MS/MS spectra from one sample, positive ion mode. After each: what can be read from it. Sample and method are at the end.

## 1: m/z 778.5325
{"moz": [146.9817, 184.0737, 573.4849, 595.4678, 719.4586, 776.0284, 778.5337], "y": [0.01, 0.01, 0.03, 0.14, 0.17, 0.01, 1.00], "annotation": ["C2H5NaO4P+", "", "C35H66NaO4+", "", "", "", "C42H78NNaO8P+ precursor"]}
Annotation: Best ion formula, uncertain: C42H78NNaO8P+. Estimated probability 0.51. Elutes at 5.7 min.

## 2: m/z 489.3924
{"moz": [131.0869, 149.0951, 159.0792, 165.0908, 177.0843, 177.1000, 215.1487, 233.1530, 291.2263, 317.2483, 383.3758, 401.3774, 429.3720, 489.3964], "y": [0.09, 0.05, 0.06, 0.09, 0.05, 0.12, 0.05, 0.03, 0.03, 0.10, 0.04, 0.21, 1.00, 0.40], "annotation": ["", "", "", "C10H13O2+", "", "", "", "", "", "C21H33O2+", "", "C28H49O+ (loss of C3H4O3)", "C29H49O2+ (loss of C2H4O2)", "C31H53O4+ precursor"]}
Annotation: Best ion formula, uncertain: C31H53O4+. A better scan would help confirm this. Estimated probability 0.71. Elutes at 5.9 min.

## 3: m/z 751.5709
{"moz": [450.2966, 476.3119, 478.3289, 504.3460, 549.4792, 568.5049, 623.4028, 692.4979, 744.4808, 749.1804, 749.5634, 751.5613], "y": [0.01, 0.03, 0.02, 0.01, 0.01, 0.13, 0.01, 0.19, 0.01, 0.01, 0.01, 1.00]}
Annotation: Mass differences fit C3H9N to 692.4979. Formula candidates: C41H81N2NaO6P+ (score 0.09, explains 79%). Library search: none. Elutes at 6.1 min.

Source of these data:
Source: Homo sapiens
Sample: clinical group: metabolic syndrome; time: visit 1; material: plasma
Title: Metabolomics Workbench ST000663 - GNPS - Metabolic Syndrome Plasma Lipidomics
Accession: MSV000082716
